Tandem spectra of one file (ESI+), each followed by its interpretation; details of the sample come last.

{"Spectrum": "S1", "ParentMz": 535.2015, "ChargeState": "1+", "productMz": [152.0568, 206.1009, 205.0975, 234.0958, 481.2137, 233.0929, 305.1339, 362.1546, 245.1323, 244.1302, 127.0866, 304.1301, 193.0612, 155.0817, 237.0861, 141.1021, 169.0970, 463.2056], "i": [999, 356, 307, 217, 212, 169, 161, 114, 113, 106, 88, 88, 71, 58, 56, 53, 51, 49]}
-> C19H31N6O12+; most likely C19H30N6O12 as [M+H]+. No structure assigned. A better scan would help confirm this. Estimated probability 0.81. It comes off at 1.2 min.
Ranked candidates for C19H30N6O12 [M+H]+: O=CNC(CCCN(O)C=O)C(=O)NC(C(=O)NC(CO)C(=O)NC1CCCN(O)C1=O)C(O)C(=O)O (in silico), p=12%; other, p=88%
Peak formulas, by exact mass: 127.0866 = C6H11N2O+; 141.1021 = C7H13N2O+; 152.0568 = C5H6N5O+; 155.0817 = C7H11N2O2+; 169.0970 = C8H13N2O2+; 193.0612 = C9H9N2O3+; 205.0975 = C11H13N2O2+; 233.0929 = C12H13N2O3+; 304.1301 = C15H18N3O4+; 305.1339 = C12H21N2O7+; 463.2056 = C18H31N4O10+ (CN2O2 lost)

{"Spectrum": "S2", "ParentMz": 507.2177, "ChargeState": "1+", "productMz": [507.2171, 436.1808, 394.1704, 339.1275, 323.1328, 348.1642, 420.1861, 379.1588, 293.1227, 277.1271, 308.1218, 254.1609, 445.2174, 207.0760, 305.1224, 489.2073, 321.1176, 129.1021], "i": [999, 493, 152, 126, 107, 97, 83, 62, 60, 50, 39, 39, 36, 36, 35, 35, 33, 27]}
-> C20H32N6NaO8+; most likely C20H32N6O8 as [M+Na]+. No structure assigned. Another ion of the same compound would help confirm this. Estimated probability 0.87. It comes off at 1.2 min.
Peak formulas, by exact mass: 129.1021 = C6H13N2O+; 207.0760 = C10H11N2O3+; 277.1271 = C11H18N4NaO3+; 308.1218 = C12H19N3NaO5+; 321.1176 = C12H18N4NaO5+; 323.1328 = C12H20N4NaO5+; 339.1275 = C12H20N4NaO6+; 394.1704 = C15H25N5NaO6+; 420.1861 = C17H27N5NaO6+ (C3H5NO2 lost); 436.1808 = C17H27N5NaO7+ (C3H5NO lost); 445.2174 = C19H30N6NaO5+ (CH2O3 lost); 489.2073 = C20H30N6NaO7+ (H2O lost); 507.2171 = C20H32N6NaO8+ precursor

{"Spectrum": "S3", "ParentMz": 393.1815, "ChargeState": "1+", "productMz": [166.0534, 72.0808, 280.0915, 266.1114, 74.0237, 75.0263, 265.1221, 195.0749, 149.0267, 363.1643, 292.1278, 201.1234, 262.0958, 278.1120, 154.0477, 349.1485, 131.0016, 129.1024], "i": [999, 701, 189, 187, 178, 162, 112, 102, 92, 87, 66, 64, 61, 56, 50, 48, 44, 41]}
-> Best ion formula, uncertain: C15H29N4O6S+. A better scan would help confirm this. Estimated probability 0.82. It comes off at 1.2 min.
Peak formulas, by exact mass: 72.0808 = C4H10N+; 74.0237 = C2H4NO2+; 75.0263 = C3H7S+; 129.1024 = C6H13N2O+; 149.0267 = C5H9O3S+; 166.0534 = C5H12NO3S+; 201.1234 = C9H17N2O3+; 265.1221 = C10H21N2O4S+

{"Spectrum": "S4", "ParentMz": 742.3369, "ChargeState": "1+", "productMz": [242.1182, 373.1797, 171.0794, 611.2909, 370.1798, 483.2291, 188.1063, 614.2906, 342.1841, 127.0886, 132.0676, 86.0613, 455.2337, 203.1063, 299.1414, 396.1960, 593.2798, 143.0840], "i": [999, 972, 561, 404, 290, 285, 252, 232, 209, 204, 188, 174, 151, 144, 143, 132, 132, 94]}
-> No confident formula. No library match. It comes off at 1.3 min.

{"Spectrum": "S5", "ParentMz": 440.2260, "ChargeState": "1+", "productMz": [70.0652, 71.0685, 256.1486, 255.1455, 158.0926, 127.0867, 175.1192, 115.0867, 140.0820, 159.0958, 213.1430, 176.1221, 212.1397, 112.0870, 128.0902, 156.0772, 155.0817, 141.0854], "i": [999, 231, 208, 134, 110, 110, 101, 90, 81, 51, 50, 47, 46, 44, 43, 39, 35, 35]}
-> C18H30N7O6+; most likely C18H29N7O6 as [M+H]+. No structure assigned. Class: Polypeptides. Estimated probability 0.87. It comes off at 1.3 min.
Ranked candidates for C18H29N7O6 [M+H]+: N=C(N)NCCCC(NC(=O)C1CCCN1C(=O)CNC(=O)C1CCC(=O)N1)C(=O)O (in silico), p=16%; other, p=84%
Peak formulas, by exact mass: 70.0652 = C4H8N+; 112.0870 = C5H10N3+; 115.0867 = C5H11N2O+; 127.0867 = C6H11N2O+; 140.0820 = C6H10N3O+; 158.0926 = C6H12N3O2+; 175.1192 = C6H15N4O2+; 212.1397 = C10H18N3O2+; 255.1455 = C11H19N4O3+

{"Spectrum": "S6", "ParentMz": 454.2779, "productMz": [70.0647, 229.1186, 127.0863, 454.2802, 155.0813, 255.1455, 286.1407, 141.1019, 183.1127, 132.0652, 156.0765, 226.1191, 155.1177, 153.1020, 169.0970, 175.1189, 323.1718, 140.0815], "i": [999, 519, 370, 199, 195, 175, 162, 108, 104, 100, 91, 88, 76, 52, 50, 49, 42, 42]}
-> C20H36N7O5+; most likely C20H35N7O5 as [M+H]+. No structure assigned. Estimated probability 0.77. It comes off at 1.3 min.
Peak formulas, by exact mass: 70.0647 = C4H8N+; 127.0863 = C6H11N2O+; 132.0652 = C5H10NO3+; 140.0815 = C6H10N3O+; 141.1019 = C7H13N2O+; 153.1020 = C8H13N2O+; 155.0813 = C7H11N2O2+; 155.1177 = C8H15N2O+; 156.0765 = C6H10N3O2+; 169.0970 = C8H13N2O2+; 175.1189 = C6H15N4O2+; 183.1127 = C9H15N2O2+; 226.1191 = C10H16N3O3+; 229.1186 = C10H17N2O4+; 255.1455 = C11H19N4O3+; 286.1407 = C12H20N3O5+; 323.1718 = C15H23N4O4+; 454.2802 = C20H36N7O5+ precursor

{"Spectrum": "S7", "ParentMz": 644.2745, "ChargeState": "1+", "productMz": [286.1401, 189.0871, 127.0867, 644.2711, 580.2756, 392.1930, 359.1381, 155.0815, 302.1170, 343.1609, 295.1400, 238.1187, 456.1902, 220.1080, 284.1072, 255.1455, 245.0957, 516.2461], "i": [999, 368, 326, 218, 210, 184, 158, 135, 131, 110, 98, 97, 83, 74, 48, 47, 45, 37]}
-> By mass alone: 155.0815 C7H11N2O2+, 127.0867 C6H11N2O+. No confident formula. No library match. It comes off at 1.3 min.

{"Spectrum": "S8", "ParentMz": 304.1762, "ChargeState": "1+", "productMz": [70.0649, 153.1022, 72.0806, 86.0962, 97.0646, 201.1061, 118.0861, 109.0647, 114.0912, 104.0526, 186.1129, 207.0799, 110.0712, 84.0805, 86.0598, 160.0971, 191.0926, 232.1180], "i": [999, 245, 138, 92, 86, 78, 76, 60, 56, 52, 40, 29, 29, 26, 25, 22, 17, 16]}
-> By mass alone: 153.1022 C8H13N2O+, 118.0861 C5H12NO2+, 114.0912 C6H12NO+, 109.0647 C7H9O+, 97.0646 C6H9O+, 86.0962 C5H12N+, 72.0806 C4H10N+, 70.0649 C4H8N+. Ranked ion formulas (unconfirmed): C14H26NO6+ 0.45. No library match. It comes off at 1.3 min.

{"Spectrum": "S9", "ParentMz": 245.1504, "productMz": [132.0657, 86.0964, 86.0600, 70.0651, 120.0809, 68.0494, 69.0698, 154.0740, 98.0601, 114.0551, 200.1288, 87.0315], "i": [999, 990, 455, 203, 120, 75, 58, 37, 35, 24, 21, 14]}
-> [M+H]+ of C11H20N2O4; a weak lead is CC(C)CC(N)C(=O)N1CC(O)CC1C(=O)O or something close to it. Estimated probability 0.69. It comes off at 1.3 min.
Ranked candidates for C11H20N2O4 [M+H]+: CC(C)CC(N)C(=O)N1CC(O)CC1C(=O)O, p=69%; isoleucyl-hydroxyproline, CCC(C)C(N)C(=O)N1CC(O)CC1C(=O)O, p=13%; other, p=18%
Peak formulas, by exact mass: 68.0494 = C4H6N+; 69.0698 = C5H9+; 70.0651 = C4H8N+; 86.0600 = C4H8NO+; 86.0964 = C5H12N+; 120.0809 = C8H10N+; 132.0657 = C5H10NO3+

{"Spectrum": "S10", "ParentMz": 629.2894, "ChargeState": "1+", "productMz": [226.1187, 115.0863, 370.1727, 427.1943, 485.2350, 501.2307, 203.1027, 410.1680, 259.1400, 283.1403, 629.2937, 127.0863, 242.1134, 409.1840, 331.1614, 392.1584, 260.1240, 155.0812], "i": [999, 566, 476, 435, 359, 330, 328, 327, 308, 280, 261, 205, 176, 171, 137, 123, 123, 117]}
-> Best ion formula, uncertain: C25H41N8O11+. Estimated probability 0.57. It comes off at 1.3 min.
Peak formulas, by exact mass: 115.0863 = C5H11N2O+; 127.0863 = C6H11N2O+; 155.0812 = C7H11N2O2+; 203.1027 = C8H15N2O4+; 226.1187 = C10H16N3O3+; 242.1134 = C10H16N3O4+; 259.1400 = C10H19N4O4+; 260.1240 = C10H18N3O5+; 283.1403 = C12H19N4O4+; 370.1727 = C15H24N5O6+; 392.1584 = C19H24N2O7+•; 409.1840 = C17H25N6O6+; 410.1680 = C17H24N5O7+; 427.1943 = C17H27N6O7+; 485.2350 = C20H33N6O8+; 501.2307 = C20H33N6O9+; 629.2937 = C25H41N8O11+ precursor

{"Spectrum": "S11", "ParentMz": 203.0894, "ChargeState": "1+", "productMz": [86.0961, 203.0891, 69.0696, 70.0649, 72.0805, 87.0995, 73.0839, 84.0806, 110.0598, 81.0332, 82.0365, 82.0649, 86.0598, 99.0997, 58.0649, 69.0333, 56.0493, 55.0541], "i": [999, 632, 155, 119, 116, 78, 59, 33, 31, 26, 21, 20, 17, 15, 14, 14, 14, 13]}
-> By mass alone: 72.0805 C4H10N+, 70.0649 C4H8N+, 69.0696 C5H9+. No confident formula. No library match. It comes off at 1.3 min.

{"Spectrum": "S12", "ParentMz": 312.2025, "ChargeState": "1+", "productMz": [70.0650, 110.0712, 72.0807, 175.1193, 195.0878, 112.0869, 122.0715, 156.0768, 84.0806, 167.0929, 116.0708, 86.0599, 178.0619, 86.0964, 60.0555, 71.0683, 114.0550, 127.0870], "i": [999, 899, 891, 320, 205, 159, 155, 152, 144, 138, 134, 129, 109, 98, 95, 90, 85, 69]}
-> By mass alone: 167.0929 C7H11N4O+, 156.0768 C6H10N3O2+, 127.0870 C6H11N2O+, 122.0715 C6H8N3+, 112.0869 C5H10N3+, 110.0712 C5H8N3+, 86.0964 C5H12N+, 86.0599 C4H8NO+, 84.0806 C5H10N+, 72.0807 C4H10N+, 70.0650 C4H8N+. No confident formula. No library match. It comes off at 1.3 min.

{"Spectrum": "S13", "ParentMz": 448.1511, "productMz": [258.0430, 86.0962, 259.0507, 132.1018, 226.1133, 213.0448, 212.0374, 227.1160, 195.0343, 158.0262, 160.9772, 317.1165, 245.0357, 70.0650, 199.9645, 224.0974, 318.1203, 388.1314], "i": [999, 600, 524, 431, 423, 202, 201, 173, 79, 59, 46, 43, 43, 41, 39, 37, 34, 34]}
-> By mass alone: 132.1018 C6H14NO2+, 86.0962 C5H12N+. No confident formula. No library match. It comes off at 1.3 min.

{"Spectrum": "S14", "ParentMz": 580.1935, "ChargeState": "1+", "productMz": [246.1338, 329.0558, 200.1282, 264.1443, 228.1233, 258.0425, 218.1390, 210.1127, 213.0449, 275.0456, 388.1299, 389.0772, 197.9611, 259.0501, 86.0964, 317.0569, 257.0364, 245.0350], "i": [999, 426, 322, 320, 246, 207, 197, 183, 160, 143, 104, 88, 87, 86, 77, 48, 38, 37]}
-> By mass alone: 86.0964 C5H12N+. Ranked ion formulas (unconfirmed): C29H30N3O10+ 0.13. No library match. It comes off at 1.3 min.

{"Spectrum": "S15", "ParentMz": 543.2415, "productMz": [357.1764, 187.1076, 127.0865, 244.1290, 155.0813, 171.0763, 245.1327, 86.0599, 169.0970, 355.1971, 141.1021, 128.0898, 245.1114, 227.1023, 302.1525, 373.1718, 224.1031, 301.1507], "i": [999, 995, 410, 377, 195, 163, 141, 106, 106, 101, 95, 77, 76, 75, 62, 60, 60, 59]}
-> C22H35N6O10+; most likely C22H34N6O10 as [M+H]+. No structure assigned. Estimated probability 0.89. It comes off at 1.3 min.
Peak formulas, by exact mass: 86.0599 = C4H8NO+; 127.0865 = C6H11N2O+; 141.1021 = C7H13N2O+; 155.0813 = C7H11N2O2+; 169.0970 = C8H13N2O2+; 171.0763 = C7H11N2O3+; 187.1076 = C8H15N2O3+; 224.1031 = C10H14N3O3+; 227.1023 = C10H15N2O4+; 244.1290 = C10H18N3O4+; 373.1718 = C15H25N4O7+

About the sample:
Sample origin: Burkholderia
Acquired on: Orbitrap ID-X
Method: Orbitrap ID-X LC-MS/MS
Medium: 2S4G
Extract: butanol
Dataset: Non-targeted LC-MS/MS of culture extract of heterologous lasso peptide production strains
Keywords: Lasso Peptides, Heterologous Production, Natural Products
